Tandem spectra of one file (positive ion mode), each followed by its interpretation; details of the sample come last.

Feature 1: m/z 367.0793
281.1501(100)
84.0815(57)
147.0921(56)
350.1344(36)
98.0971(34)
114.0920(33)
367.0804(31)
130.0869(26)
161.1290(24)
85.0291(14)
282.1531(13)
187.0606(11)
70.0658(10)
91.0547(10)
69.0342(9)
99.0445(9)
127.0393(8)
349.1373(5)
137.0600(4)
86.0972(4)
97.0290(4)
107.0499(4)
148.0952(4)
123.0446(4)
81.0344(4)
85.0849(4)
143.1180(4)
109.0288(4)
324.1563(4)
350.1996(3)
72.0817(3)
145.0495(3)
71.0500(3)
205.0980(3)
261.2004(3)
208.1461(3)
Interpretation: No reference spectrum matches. No formula scored well. By mass alone: 161.1290 C7H17N2O2+, 147.0921 C9H11N2+, 130.0869 C6H12NO2+, 127.0393 C6H7O3+, 114.0920 C6H12NO+, 99.0445 C5H7O2+, 98.0971 C6H12N+, 91.0547 C7H7+, 85.0291 C4H5O2+, 84.0815 C5H10N+, 70.0658 C4H8N+, 69.0342 C4H5O+. Retention 422 s.

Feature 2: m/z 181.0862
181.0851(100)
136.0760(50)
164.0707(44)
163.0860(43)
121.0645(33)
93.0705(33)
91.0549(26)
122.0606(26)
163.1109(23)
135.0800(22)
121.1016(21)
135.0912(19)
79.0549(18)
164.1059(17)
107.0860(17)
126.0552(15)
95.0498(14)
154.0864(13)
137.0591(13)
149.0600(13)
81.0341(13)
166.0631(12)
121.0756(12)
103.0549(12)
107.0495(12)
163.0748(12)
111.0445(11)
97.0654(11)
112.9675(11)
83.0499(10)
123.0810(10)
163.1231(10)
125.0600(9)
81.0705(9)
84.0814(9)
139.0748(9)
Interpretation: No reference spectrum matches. No formula scored well. Precursor loses CH4O to 149.0600, CH2O2 to 135.0800, C2H4O2 to 121.0645, C2H2O3 to 107.0860. By mass alone: 136.0760 C8H10NO+, 126.0552 C6H8NO2+, 125.0600 C7H9O2+, 123.0810 C8H11O+, 122.0606 C7H8NO+, 121.1016 C9H13+, 111.0445 C6H7O2+, 107.0860 C8H11+, 107.0495 C7H7O+, 103.0549 C8H7+, 97.0654 C6H9O+, 95.0498 C6H7O+, 93.0705 C7H9+, 91.0549 C7H7+, 83.0499 C5H7O+, 81.0705 C6H9+, 81.0341 C5H5O+, 79.0549 C6H7+. Retention 422 s.

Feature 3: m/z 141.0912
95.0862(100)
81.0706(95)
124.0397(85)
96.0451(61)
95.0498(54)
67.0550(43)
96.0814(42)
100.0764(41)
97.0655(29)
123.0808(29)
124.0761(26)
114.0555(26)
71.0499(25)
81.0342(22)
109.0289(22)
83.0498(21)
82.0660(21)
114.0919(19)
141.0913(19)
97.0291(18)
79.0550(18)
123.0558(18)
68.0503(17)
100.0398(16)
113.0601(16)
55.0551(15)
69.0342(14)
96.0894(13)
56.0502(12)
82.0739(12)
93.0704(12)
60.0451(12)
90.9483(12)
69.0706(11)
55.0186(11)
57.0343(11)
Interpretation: Likely formula C8H12O2 ([M+H]+, ion C8H13O2+). Retention 422 s.
Assigned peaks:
  m/z 55.0186 C3H3O+
  m/z 55.0551 C4H7+
  m/z 57.0343 C3H5O+
  m/z 67.0550 C5H7+
  m/z 69.0342 C4H5O+
  m/z 69.0706 C5H9+
  m/z 71.0499 C4H7O+
  m/z 79.0550 C6H7+
  m/z 81.0342 C5H5O+
  m/z 81.0706 C6H9+
  m/z 83.0498 C5H7O+
  m/z 93.0704 C7H9+
  m/z 95.0498 C6H7O+
  m/z 95.0862 C7H11+
  m/z 97.0291 C5H5O2+
  m/z 97.0655 C6H9O+
  m/z 113.0601 C6H9O2+
  m/z 123.0808 C8H11O+
  m/z 141.0913 C8H13O2+ (precursor)

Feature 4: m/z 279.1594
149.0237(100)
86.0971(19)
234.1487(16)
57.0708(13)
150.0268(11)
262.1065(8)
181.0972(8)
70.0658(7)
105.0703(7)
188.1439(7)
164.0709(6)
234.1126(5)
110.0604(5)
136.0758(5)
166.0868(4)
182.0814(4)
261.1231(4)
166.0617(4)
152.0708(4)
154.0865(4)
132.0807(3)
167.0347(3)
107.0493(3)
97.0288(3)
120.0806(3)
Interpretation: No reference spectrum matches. No formula scored well. By mass alone: 149.0237 C8H5O3+, 105.0703 C8H9+, 86.0971 C5H12N+, 70.0658 C4H8N+. Retention 423 s.

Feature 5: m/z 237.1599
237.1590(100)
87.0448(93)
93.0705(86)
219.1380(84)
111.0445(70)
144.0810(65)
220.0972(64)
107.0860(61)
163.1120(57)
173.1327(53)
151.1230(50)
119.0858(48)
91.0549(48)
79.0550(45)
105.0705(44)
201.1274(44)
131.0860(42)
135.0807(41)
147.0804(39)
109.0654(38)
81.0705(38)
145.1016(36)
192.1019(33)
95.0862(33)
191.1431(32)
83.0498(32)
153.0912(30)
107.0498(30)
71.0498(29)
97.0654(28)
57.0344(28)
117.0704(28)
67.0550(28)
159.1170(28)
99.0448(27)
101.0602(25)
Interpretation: The ion at 119.0858 would be the monomer if this is a proton-bound dimer. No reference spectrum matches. No formula scored well. Precursor loses C2H7N to 192.1019. By mass alone: 173.1327 C13H17+, 163.1120 C11H15O+, 145.1016 C11H13+, 135.0807 C9H11O+, 131.0860 C10H11+, 119.0858 C9H11+, 117.0704 C9H9+, 111.0445 C6H7O2+, 109.0654 C7H9O+, 107.0860 C8H11+, 107.0498 C7H7O+, 105.0705 C8H9+, 101.0602 C5H9O2+, 99.0448 C5H7O2+, 97.0654 C6H9O+, 95.0862 C7H11+, 93.0705 C7H9+, 91.0549 C7H7+, 87.0448 C4H7O2+, 83.0498 C5H7O+, 81.0705 C6H9+, 79.0550 C6H7+, 71.0498 C4H7O+. Retention 423 s.

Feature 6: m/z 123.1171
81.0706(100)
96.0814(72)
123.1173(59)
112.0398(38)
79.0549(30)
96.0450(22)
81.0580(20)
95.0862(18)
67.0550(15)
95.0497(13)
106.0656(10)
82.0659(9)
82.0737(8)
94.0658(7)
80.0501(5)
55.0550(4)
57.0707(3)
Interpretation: The ion is C9H15+. May be an in-source fragment. Retention 424 s.

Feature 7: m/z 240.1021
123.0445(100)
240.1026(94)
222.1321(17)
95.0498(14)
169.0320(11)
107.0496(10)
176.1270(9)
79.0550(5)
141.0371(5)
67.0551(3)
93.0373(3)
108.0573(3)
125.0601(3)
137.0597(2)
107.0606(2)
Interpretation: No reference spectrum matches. Candidate ion formulas, none certain: C15H14NO2+, score 0.93. If right, neutral C15H13NO2, [M+H]+. Assuming C15H14NO2+: peaks explained: 123.0445 C7H7O2+, 107.0496 C7H7O+, 95.0498 C6H7O+, 79.0550 C6H7+. Retention 424 s.

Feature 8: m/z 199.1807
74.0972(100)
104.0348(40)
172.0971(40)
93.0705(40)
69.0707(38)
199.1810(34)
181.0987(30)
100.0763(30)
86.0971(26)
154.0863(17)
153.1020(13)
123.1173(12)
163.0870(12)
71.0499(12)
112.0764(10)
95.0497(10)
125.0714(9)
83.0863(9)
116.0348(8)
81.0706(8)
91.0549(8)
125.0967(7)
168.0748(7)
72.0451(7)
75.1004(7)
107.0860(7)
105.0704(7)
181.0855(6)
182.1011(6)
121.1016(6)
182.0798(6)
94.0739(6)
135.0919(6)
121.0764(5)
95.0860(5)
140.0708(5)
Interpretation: Likely formula C11H22N2O ([M+H]+, ion C11H23N2O+). A better scan would help confirm this. Retention 425 s.
Assigned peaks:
  m/z 69.0707 C5H9+
  m/z 71.0499 C4H7O+
  m/z 72.0451 C3H6NO+
  m/z 74.0972 C4H12N+
  m/z 81.0706 C6H9+
  m/z 83.0863 C6H11+
  m/z 86.0971 C5H12N+
  m/z 91.0549 C7H7+
  m/z 93.0705 C7H9+
  m/z 95.0497 C6H7O+
  m/z 95.0860 C7H11+
  m/z 100.0763 C5H10NO+
  m/z 105.0704 C8H9+
  m/z 107.0860 C8H11+
  m/z 112.0764 C6H10NO+
  m/z 121.1016 C9H13+
  m/z 123.1173 C9H15+
  m/z 125.0967 C8H13O+
  m/z 199.1810 C11H23N2O+ (precursor)

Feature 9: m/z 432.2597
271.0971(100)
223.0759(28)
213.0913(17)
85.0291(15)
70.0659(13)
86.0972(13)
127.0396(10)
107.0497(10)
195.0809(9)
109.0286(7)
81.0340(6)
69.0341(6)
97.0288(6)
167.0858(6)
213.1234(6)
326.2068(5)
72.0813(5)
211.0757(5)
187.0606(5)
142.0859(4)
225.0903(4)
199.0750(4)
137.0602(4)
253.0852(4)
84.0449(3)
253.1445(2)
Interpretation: Tentative composition C21H38NO8+. The call may need more than this one scan. Some main peaks are unassigned, so the spectrum may be mixed. Retention 426 s.

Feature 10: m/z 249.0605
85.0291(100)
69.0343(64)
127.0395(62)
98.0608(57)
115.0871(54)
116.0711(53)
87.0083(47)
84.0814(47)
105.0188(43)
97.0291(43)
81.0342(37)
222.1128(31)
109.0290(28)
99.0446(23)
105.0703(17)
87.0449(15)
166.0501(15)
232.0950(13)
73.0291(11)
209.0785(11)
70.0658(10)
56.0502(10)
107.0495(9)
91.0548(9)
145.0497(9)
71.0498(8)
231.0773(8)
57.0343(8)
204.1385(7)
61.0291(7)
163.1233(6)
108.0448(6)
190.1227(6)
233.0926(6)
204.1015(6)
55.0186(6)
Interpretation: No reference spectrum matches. No formula scored well. Precursor loses C6H10O5 to 87.0083, C6H8O6 to 73.0291. By mass alone: 127.0395 C6H7O3+, 109.0290 C6H5O2+, 108.0448 C6H6NO+, 105.0188 C3H5O4+, 99.0446 C5H7O2+, 98.0608 C5H8NO+, 97.0291 C5H5O2+, 87.0083 C3H3O3+, 85.0291 C4H5O2+, 81.0342 C5H5O+, 73.0291 C3H5O2+, 71.0498 C4H7O+, 70.0658 C4H8N+, 61.0291 C2H5O2+. Retention 426 s.

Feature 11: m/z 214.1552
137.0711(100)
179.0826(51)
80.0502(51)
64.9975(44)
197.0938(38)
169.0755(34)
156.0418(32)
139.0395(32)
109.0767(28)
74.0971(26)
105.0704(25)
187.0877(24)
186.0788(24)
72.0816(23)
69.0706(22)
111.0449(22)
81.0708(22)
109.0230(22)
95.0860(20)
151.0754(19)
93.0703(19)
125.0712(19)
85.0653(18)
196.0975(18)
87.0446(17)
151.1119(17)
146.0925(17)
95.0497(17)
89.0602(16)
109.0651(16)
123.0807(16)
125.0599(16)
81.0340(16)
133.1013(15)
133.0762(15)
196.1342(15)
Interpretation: Tentative composition C10H20N3O2+. The call may need more than this one scan. Retention 427 s.
Assigned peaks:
  m/z 69.0706 C5H9+
  m/z 72.0816 C4H10N+
  m/z 74.0971 C4H12N+
  m/z 80.0502 C5H6N+
  m/z 81.0340 C5H5O+
  m/z 81.0708 C6H9+
  m/z 85.0653 C5H9O+
  m/z 87.0446 C4H7O2+
  m/z 93.0703 C7H9+
  m/z 95.0497 C6H7O+
  m/z 95.0860 C7H11+
  m/z 105.0704 C8H9+
  m/z 109.0651 C7H9O+
  m/z 109.0767 C6H9N2+
  m/z 111.0449 C6H7O2+
  m/z 123.0807 C8H11O+
  m/z 125.0599 C7H9O2+
  m/z 125.0712 C6H9N2O+
  m/z 133.0762 C8H9N2+
  m/z 137.0711 C7H9N2O+
  m/z 146.0925 C5H12N3O2+
Possible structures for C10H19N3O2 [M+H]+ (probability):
  0.09 N-(3-carboxypropyl)-N-(3-methyl-2-butenyl) guanidine, CC(C)=CCN(CCCC(=O)O)C(=N)N
  0.04 CC(C)=CCNC(N)=NCCCC(=O)O
  0.03 CC(C)=CCOC(=O)CCCN=C(N)N (in silico)
  0.84 something else

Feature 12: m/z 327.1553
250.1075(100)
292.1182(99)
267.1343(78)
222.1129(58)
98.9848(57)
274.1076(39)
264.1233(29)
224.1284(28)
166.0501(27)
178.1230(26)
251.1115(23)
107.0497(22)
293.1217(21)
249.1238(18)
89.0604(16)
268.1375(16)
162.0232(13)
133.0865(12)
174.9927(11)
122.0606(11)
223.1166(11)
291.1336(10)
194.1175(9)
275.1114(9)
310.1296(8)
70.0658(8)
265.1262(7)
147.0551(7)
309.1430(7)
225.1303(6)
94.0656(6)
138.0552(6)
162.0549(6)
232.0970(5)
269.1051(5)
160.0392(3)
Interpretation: Tentative composition C15H23N2O6+. Retention 427 s.
Assigned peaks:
  m/z 70.0658 C4H8N+
  m/z 89.0604 C4H9O2+
  m/z 94.0656 C6H8N+
  m/z 107.0497 C7H7O+
  m/z 122.0606 C7H8NO+
  m/z 133.0865 C6H13O3+
  m/z 138.0552 C7H8NO2+
  m/z 147.0551 C8H7N2O+
  m/z 162.0549 C9H8NO2+
  m/z 166.0501 C8H8NO3+
  m/z 178.1230 C11H16NO+
  m/z 194.1175 C11H16NO2+
  m/z 222.1129 C12H16NO3+
  m/z 224.1284 C12H18NO3+
  m/z 232.0970 C13H14NO3+
  m/z 249.1238 C13H17N2O3+
  m/z 250.1075 C13H16NO4+
  m/z 264.1233 C14H18NO4+
  m/z 267.1343 C13H19N2O4+
  m/z 274.1076 C15H16NO4+
  m/z 292.1182 C15H18NO5+
  m/z 310.1296 C15H20NO6+

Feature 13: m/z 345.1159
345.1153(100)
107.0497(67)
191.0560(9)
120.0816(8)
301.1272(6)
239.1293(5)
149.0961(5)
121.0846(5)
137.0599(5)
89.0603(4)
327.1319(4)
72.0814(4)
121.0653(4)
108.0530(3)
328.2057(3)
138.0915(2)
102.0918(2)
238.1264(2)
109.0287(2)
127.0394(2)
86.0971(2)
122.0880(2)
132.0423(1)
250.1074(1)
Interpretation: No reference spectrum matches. No formula scored well. By mass alone: 121.0653 C8H9O+, 120.0816 C8H10N+, 107.0497 C7H7O+, 89.0603 C4H9O2+, 72.0814 C4H10N+. Retention 428 s.

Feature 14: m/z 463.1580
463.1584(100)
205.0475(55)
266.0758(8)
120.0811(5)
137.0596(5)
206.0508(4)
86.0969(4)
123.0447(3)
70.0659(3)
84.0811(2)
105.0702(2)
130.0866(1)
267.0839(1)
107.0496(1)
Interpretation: Tentative composition C21H28NaO10+. The call may need more than this one scan. Retention 428 s.
Assigned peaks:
  m/z 123.0447 C7H7O2+
  m/z 137.0596 C8H9O2+
  m/z 205.0475 C9H10NaO4+
  m/z 463.1584 C21H28NaO10+ (precursor)
Possible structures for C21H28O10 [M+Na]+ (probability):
  0.45 COc1cc(C(O)C(CO)Oc2c(OC)cc(C(O)C(O)CO)cc2OC)ccc1O
  0.55 something else

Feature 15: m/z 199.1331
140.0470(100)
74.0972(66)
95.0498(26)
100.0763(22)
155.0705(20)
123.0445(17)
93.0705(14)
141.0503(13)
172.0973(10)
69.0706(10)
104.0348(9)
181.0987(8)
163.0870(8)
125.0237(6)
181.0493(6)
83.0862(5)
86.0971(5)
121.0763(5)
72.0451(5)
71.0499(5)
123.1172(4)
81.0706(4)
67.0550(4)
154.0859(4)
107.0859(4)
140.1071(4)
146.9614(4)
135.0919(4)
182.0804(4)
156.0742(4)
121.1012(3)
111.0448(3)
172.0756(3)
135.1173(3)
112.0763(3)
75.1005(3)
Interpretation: Likely formula C11H18O3 ([M+H]+, ion C11H19O3+). Retention 428 s.

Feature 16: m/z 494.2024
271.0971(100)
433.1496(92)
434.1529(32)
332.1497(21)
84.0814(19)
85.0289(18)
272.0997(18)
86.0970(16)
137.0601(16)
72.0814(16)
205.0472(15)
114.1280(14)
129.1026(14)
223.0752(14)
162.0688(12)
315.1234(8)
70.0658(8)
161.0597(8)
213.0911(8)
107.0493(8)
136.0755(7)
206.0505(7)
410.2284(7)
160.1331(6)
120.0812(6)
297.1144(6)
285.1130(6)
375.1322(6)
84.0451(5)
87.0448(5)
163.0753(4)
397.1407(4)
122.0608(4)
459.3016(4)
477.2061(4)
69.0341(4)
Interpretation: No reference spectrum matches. No formula scored well. Precursor loses C6H10O5 to 332.1497. By mass alone: 129.1026 C6H13N2O+, 120.0812 C8H10N+, 114.1280 C7H16N+, 107.0493 C7H7O+, 86.0970 C5H12N+, 85.0289 C4H5O2+, 84.0814 C5H10N+, 72.0814 C4H10N+, 70.0658 C4H8N+. Retention 428 s.

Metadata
Organism: Cyrtopodium glutiniferum
Instrument: Q Exactive Plus
Preparation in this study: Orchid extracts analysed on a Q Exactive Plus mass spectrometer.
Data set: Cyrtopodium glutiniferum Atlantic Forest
